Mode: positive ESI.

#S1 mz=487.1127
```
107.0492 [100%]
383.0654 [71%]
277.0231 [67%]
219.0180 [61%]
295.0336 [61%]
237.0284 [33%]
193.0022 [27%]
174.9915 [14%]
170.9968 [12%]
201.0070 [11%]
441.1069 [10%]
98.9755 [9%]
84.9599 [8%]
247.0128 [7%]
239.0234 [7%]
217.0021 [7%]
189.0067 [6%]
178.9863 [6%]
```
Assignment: Formula candidates: C17H29O12P2+ (97% of fragment height). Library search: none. tR 1.6 min.

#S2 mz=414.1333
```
179.0486 [100%]
107.0493 [76%] = C7H7O+
162.0219 [57%] = C5H8NO3S+
76.0218 [41%] = C2H6NS+
308.0910 [22%] = C10H18N3O6S+
233.0593 [22%]
116.0162 [5%] = C4H6NOS+
144.0115 [5%] = C5H6NO2S+
```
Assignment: Tentatively S-(4-Hydroxybenzyl)glutathione, NC(CCC(=O)NC(CSCc1ccc(O)cc1)C(=O)NCC(=O)O)C(=O)O or a related isomer (C17H23N3O7S, [M+H]+). Likely class: Carboxylic acids and derivatives. (p = 0.65). tR 1.6 min.
Structure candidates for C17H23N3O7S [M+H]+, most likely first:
- 17% S-(4-Hydroxybenzyl)glutathione, NC(CCC(=O)NC(CSCc1ccc(O)cc1)C(=O)NCC(=O)O)C(=O)O
- 3% NC(CCC(=O)NC(CSCc1ccccc1O)C(=O)NCC(=O)O)C(=O)O
- 80% not listed

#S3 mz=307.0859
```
307.0857 [100%] = C13H15N4O3S+ (precursor)
204.0440 [40%] = C6H10N3O3S+
124.0870 [28%] = C6H10N3+ from *Nc1nc(C)cc(C)n1
184.0065 [23%] = C7H6NO3S+ from *S(=O)(=O)c1ccc(NC=O)cc1
241.1084 [17%] = C13H13N4O+
136.0393 [11%] = C7H6NO2+
123.0790 [11%] = C6H9N3+•
120.0444 [7%] = C7H6NO+ from *c1ccc(NC=O)cc1
148.0505 [5%] = C7H6N3O+
93.0336 [4%] = C6H5O+
108.0443 [4%] = C6H6NO+
138.0549 [3%] = C7H8NO2+
122.0714 [2%] = C6H8N3+ from *Nc1nc(C)cc(C)n1
95.0605 [2%] = C5H7N2+
186.0332 [2%] = C6H8N3O2S+ from *S(=O)(=O)Nc1nc(C)cc(C)n1
```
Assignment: Likely Cc1cc(C)nc(NS(=O)(=O)c2ccc(NC=O)cc2)n1 (C13H14N4O3S, [M+H]+). Likely class: Benzene and substituted derivatives. (p = 0.73). tR 2.0 min.
Structure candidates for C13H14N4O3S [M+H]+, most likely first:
- 73% Cc1cc(C)nc(NS(=O)(=O)c2ccc(NC=O)cc2)n1
- 27% not listed

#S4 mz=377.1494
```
243.0879 [100%]
377.1461 [86%] = C17H21N4O6+ (precursor)
151.0392 [37%] = C8H7O3+
179.0703 [21%] = C10H11O3+
147.0441 [15%] = C9H7O2+
359.1490 [12%]
137.0597 [11%] = C8H9O2+
172.0869 [7%] = C10H10N3+
216.0772 [6%] = C11H10N3O2+
189.0915 [4%] = C12H13O2+
99.0440 [4%] = C5H7O2+
```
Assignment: Tentatively Riboflavin, Cc1cc2nc3c(=O)[nH]c(=O)nc-3n(CC(O)C(O)C(O)CO)c2cc1C (C17H20N4O6, [M+H]+). (p = 0.67). tR 2.0 min.
Structure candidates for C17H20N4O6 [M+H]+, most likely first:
- 67% Riboflavin, Cc1cc2nc3c(=O)[nH]c(=O)nc-3n(CC(O)C(O)C(O)CO)c2cc1C
- 9% Cc1cc2nc(-c3nnco3)c(=O)n(CC(O)C(O)C(O)CO)c2cc1C
- 5% Cc1cc2nc3[nH]c(=O)n(CC(O)C(O)C(O)CO)c(=O)c3nc2cc1C
- 3% Cc1cccc2c1nc1c(=O)n(C)c(=O)nc-1n2CC(O)C(O)C(O)CO
- 16% not listed

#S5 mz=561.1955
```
561.1941 [100%] = C26H34NaO12+ (precursor)
531.1835 [29%] = C25H32NaO11+
399.1423 [22%] = C20H24NaO7+
352.3872 [3%]
137.1182 [3%]
195.1724 [3%] = C11H24NaO+
106.9990 [3%]
120.1503 [2%]
```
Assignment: Tentative composition C26H34NaO12+. (p = 0.86). tR 2.0 min.
Structure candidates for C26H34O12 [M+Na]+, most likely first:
- 11% Diosbulbinoside F, COC(=O)C1CC(O)CC2C1=C(OC1OC(CO)C(O)C(O)C1O)CC1C(=O)OC(c3ccoc3)CC12C
- 3% COc1cc(C(=O)C(CO)c2cc(CCCO)cc(OC)c2OC2OC(CO)C(O)C(O)C2O)ccc1O
- 86% not listed

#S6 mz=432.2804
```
89.0598 [100%] = C4H9O2+ from *CCOCCO
133.0859 [79%] = C6H13O3+ from *CCOCCOCCO
415.2562 [21%] = C18H39O10+
177.1125 [21%] = C8H17O4+ from *CCOCCOCCOCCO
```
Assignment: Likely Nonaethylene glycol, OCCOCCOCCOCCOCCOCCOCCOCCOCCO (C18H38O10, [M+NH4]+). (p = 0.88). tR 2.1 min.
Structure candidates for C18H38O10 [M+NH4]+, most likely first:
- 88% Nonaethylene glycol, OCCOCCOCCOCCOCCOCCOCCOCCOCCO
- 12% not listed

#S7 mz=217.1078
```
155.0704 [100%] = C8H11O3+
173.0811 [88%] = C8H13O4+
217.1075 [67%] = C10H17O5+ (precursor)
111.0442 [60%] = C6H7O2+
129.0546 [18%] = C6H9O3+
83.0494 [15%] = C5H7O+
101.0600 [13%] = C5H9O2+
199.0971 [10%] = C10H15O4+
89.0599 [9%] = C4H9O2+
127.0756 [4%] = C7H11O2+
```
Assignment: Tentatively Lactone G (AA-DEG), O=C1CCCCC(=O)OCCOCCO1 (C10H16O5, [M+H]+). (p = 0.62). tR 2.3 min.
Structure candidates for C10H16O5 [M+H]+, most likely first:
- 62% Lactone G (AA-DEG), O=C1CCCCC(=O)OCCOCCO1
- 38% not listed

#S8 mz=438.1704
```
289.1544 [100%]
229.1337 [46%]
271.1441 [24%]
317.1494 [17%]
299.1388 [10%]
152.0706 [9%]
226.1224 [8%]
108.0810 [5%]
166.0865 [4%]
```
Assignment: Formula candidates: C20H28N3O6S+ (94% of fragment height). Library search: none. tR 2.4 min.

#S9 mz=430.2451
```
216.1234 [100%] = C10H18NO4+
430.2437 [31%] = C21H36NO8+ (precursor)
159.0654 [27%] = C7H11O4+ from *CCOC(=O)CCC(=O)OC
123.1169 [21%] = C9H15+
115.0390 [11%] = C5H7O3+ from *C(=O)CCC(=O)OC
102.0915 [8%] = C5H12NO+
81.0701 [8%] = C6H9+
99.0442 [6%] = C5H7O2+
84.0809 [6%] = C5H10N+ tetrahydropyridinium (piperidine type)
242.1389 [4%] = C12H20NO4+
```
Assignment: Likely COC(=O)CCC(=O)OCCN1C(C)(C)CC(OC(=O)CCC(=O)OC)CC1(C)C (C21H35NO8, [M+H]+). (p = 0.78). tR 2.6 min.
Structure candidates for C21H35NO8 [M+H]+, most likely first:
- 78% COC(=O)CCC(=O)OCCN1C(C)(C)CC(OC(=O)CCC(=O)OC)CC1(C)C
- 22% not listed

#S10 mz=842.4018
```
499.3059 [100%] = C30H43O6+
111.0805 [55%] = C7H11O+
481.2950 [43%] = C30H41O5+
139.0752 [19%] = C8H11O2+
387.2177 [17%] = C23H31O5+
174.0584 [17%] = C7H12NO2S+
369.2063 [17%] = C23H29O4+
602.3147 [16%]
661.3605 [15%]
165.0913 [14%] = C10H13O2+
680.3442 [13%]
189.1276 [13%] = C13H17O+
341.2112 [11%] = C22H29O3+
123.0802 [10%] = C8H11O+
183.1167 [10%] = C14H15+
315.1942 [10%] = C20H27O3+
187.1123 [10%] = C13H15O+
159.1168 [9%] = C12H15+
```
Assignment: Tentative composition C41H64NO15S+. (p = 0.69). tR 3.0 min.

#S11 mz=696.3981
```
481.2958 [100%]
499.3059 [85%] = C30H43O6+
111.0806 [48%] = C7H11O+
139.0755 [36%] = C8H11O2+
463.2846 [34%]
113.0598 [26%] = C6H9O2+
123.0805 [25%] = C8H11O+
165.0913 [22%] = C10H13O2+
189.1275 [22%] = C13H17O+
95.0494 [21%] = C6H7O+
241.1591 [20%] = C17H21O+
369.2049 [20%] = C23H29O4+
145.1011 [18%] = C11H13+
387.2174 [15%] = C23H31O5+
147.1168 [14%] = C11H15+
137.0966 [14%] = C9H13O+
171.1169 [13%] = C13H15+
109.1015 [12%] = C8H13+
```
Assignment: C36H58NO12+; most likely C36H54O12 as [M+NH4]+. No structure assigned. (p = 0.96). tR 3.2 min.
Structure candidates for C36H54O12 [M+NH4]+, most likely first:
- 12% arvenin III, CC(C)(O)C=CC(=O)C(C)(O)C1C(O)CC2(C)C3CC=C4C(CC(OC5OC(CO)C(O)C(O)C5O)C(=O)C4(C)C)C3(C)C(=O)CC12C
- 88% not listed

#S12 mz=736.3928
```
497.2909 [100%] = C30H41O6+
479.2794 [99%] = C30H39O5+
461.2680 [42%]
95.0491 [29%] = C6H7O+
187.1115 [20%] = C13H15O+
97.0649 [18%] = C6H9O+
111.0806 [18%] = C7H11O+
161.0965 [17%] = C11H13O+
341.2112 [9%] = C22H29O3+
297.1854 [9%] = C20H25O2+
123.0804 [8%] = C8H11O+
165.0915 [8%] = C10H13O2+
203.1072 [7%] = C13H15O2+
137.0963 [7%] = C9H13O+
135.0804 [6%] = C9H11O+
417.2463 [6%] = C21H37O8+
139.0757 [6%] = C8H11O2+
121.1013 [5%] = C9H13+
```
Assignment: [M+NH4]+ of C38H54O13; probably Elaterinide, CC(=O)OC(C)(C)C=CC(=O)C(C)(O)C1C(O)CC2(C)C3CC=C4C(C=C(OC5OC(CO)C(O)C(O)C5O)C(=O)C4(C)C)C3(C)C(=O)CC12C or a near isomer. (p = 0.89). tR 3.6 min.
Structure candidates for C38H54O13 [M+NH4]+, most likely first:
- 35% Elaterinide, CC(=O)OC(C)(C)C=CC(=O)C(C)(O)C1C(O)CC2(C)C3CC=C4C(C=C(OC5OC(CO)C(O)C(O)C5O)C(=O)C4(C)C)C3(C)C(=O)CC12C
- 65% not listed

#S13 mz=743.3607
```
683.3408 [100%] = C36H52NaO11+
743.3619 [52%] = C38H56NaO13+ (precursor)
351.1417 [26%] = C16H24NaO7+
```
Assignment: [M+Na]+ of C38H56O13; probably Cucurbitacin B 2-O-beta-D-glucoside, CC(=O)OC(C)(C)C=CC(=O)C(C)(O)C1C(O)CC2(C)C3CC=C4C(CC(OC5OC(CO)C(O)C(O)C5O)C(=O)C4(C)C)C3(C)C(=O)CC12C or a near isomer. (p = 0.87). tR 3.7 min.
Structure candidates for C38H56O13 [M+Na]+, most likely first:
- 49% Cucurbitacin B 2-O-beta-D-glucoside, CC(=O)OC(C)(C)C=CC(=O)C(C)(O)C1C(O)CC2(C)C3CC=C4C(CC(OC5OC(CO)C(O)C(O)C5O)C(=O)C4(C)C)C3(C)C(=O)CC12C
- 5% CC(=O)OC(C)(C)C=CC(=O)C(C)(O)C1C(OC2OC(CO)C(O)C(O)C2O)CC2(C)C3CC=C4C(CC(O)C(=O)C4(C)C)C3(C)C(=O)CC12C
- 5% CC(=O)OC(C)(C)C=CC(=O)C(C)(O)C1C(O)CC2(C)C3CC=C4C(CC5OC6OC(CO)C(O)C(O)C6OC5(O)C4(C)C)C3(C)C(=O)CC12C
- 41% not listed

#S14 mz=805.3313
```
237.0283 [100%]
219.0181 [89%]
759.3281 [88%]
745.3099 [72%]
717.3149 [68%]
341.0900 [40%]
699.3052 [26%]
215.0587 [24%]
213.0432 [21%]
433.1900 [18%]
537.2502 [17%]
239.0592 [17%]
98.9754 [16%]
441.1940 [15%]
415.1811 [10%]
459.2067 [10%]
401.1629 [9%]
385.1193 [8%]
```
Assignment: Precursor loses CH2O2 to 759.3281, C2H4O2 to 745.3099. Formula: undetermined. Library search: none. tR 3.7 min.

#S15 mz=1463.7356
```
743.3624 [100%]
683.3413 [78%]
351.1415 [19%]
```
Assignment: Tentative composition C76H112NaO26+. Some main peaks are unassigned, so the spectrum may be mixed. tR 3.7 min.

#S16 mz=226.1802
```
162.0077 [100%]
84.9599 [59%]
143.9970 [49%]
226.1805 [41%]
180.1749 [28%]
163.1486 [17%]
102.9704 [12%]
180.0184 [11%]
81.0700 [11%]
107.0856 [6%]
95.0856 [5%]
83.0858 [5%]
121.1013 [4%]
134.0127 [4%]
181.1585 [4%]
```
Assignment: Tentative composition C13H24NO2+. Some main peaks are unassigned, so the spectrum may be mixed. tR 3.7 min.

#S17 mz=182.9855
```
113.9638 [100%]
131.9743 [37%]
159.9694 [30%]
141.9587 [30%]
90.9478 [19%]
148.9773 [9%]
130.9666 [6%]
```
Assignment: Likely inorganic or metal-containing ion. (p = 0.80). tR 4.4 min.

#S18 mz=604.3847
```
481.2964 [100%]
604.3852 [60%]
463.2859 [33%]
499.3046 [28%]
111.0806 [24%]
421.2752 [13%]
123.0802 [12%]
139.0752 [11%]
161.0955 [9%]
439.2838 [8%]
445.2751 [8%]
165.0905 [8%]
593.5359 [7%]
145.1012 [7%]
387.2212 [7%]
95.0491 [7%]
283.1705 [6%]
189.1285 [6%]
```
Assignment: Composition C34H54NO8+; not identified further. Some main peaks are unassigned, so the spectrum may be mixed. tR 4.4 min.

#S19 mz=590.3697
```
481.2957 [100%] = C30H41O5+
499.3051 [43%] = C30H43O6+
463.2838 [32%] = C30H39O4+
111.0805 [29%] = C7H11O+
139.0757 [17%] = C8H11O2+
590.3685 [14%] = C33H52NO8+ (precursor)
165.0915 [14%] = C10H13O2+
421.2743 [11%]
123.0803 [10%] = C8H11O+
387.2158 [9%] = C23H31O5+
97.0650 [9%] = C6H9O+
161.0965 [6%] = C11H13O+
95.0493 [6%] = C6H7O+
369.2052 [6%] = C23H29O4+
159.1169 [6%] = C12H15+
145.1015 [6%] = C11H13+
175.1118 [6%] = C12H15O+
241.1594 [5%] = C17H21O+
```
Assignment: Tentatively CCC(=O)OC(C)(C)C=CC(=O)C(C)(O)C1C(O)CC2(C)C3CC=C4C(CC(O)C(=O)C4(C)C)C3(C)C(=O)CC12C (C33H48O8, [M+NH4]+). (p = 0.60). tR 4.4 min.
Structure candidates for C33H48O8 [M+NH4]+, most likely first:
- 60% CCC(=O)OC(C)(C)C=CC(=O)C(C)(O)C1C(O)CC2(C)C3CC=C4C(CC(O)C(=O)C4(C)C)C3(C)C(=O)CC12C
- 40% not listed

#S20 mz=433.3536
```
361.3107 [100%] = C24H41O2+
379.3206 [58%] = C24H43O3+
95.0857 [54%] = C7H11+
81.0701 [39%] = C6H9+
121.1014 [34%] = C9H13+
149.1327 [27%] = C11H17+
109.1014 [24%] = C8H13+
93.0699 [21%] = C7H9+
135.1168 [20%] = C10H15+
107.0859 [19%] = C8H11+
343.3010 [15%] = C24H39O+
163.1487 [13%] = C12H19+
79.0544 [12%] = C6H7+
97.1014 [11%] = C7H13+
249.1847 [10%]
123.1172 [10%] = C9H15+
119.0853 [10%] = C9H11+
83.0858 [6%] = C6H11+
```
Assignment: C24H49O6+; most likely C24H48O6 as [M+H]+. No structure assigned. (p = 0.74). tR 4.7 min.
Structure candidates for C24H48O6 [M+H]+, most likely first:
- 6% CCCCCCCC(O)C(O)CCC(O)C(O)CCCCCCCCCCC(=O)O (in silico)
- 4% Tetrasclerol F, CCCCCCCCCC(O)C(O)CCC(O)C(O)CCCCCCCCC(=O)O
- 90% not listed

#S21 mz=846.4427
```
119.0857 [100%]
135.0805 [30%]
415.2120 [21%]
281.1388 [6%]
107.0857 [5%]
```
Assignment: Low-mass fragments fit 119.0857 C9H11+, 107.0857 C8H11+. Formula: undetermined. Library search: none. tR 4.8 min.

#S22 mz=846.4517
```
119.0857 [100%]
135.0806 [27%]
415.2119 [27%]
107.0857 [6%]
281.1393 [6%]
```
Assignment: Low-mass fragments fit 119.0857 C9H11+, 107.0857 C8H11+. Formula: undetermined. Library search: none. tR 4.8 min.

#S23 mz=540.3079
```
146.9819 [100%] = C2H5NaO4P+
481.2330 [55%] = C23H39NaO7P+
86.0966 [25%] = C5H12N+
335.2585 [23%] = C21H35O3+
540.3067 [19%] = C26H48NNaO7P+ (precursor)
95.0858 [8%] = C7H11+
81.0701 [7%] = C6H9+
357.2401 [7%]
167.9068 [4%]
277.0747 [4%]
```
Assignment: Tentatively the lipid LPC 18:3 (C26H48NO7P, [M+Na]+). (p = 0.63). tR 4.8 min.

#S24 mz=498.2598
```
455.2170 [100%] = C21H37NaO7P+
437.2055 [27%] = C21H35NaO6P+
498.2575 [22%] = C23H42NNaO7P+ (precursor)
120.9661 [11%]
335.2600 [11%] = C21H35O3+
195.0035 [9%] = C3H9NaO6P+
375.2516 [6%] = C21H36NaO4+
176.9925 [5%] = C3H7NaO5P+
95.0858 [4%] = C7H11+
```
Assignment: Tentatively the lipid LPE 18:3 (C23H42NO7P, [M+Na]+). (p = 0.63). tR 4.9 min.

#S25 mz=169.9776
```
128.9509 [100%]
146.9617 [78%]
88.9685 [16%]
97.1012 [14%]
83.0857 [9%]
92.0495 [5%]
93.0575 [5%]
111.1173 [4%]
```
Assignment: Likely inorganic or metal-containing ion. (p = 0.80). tR 4.9 min.

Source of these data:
Organism: Cucumis melo
Instrument: Q Exactive
Study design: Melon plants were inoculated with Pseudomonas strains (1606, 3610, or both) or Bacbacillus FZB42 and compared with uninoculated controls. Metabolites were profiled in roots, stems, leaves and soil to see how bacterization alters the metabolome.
Sample: treatment: Pseudomonas 1606; material: root
Data set: bacterized plants
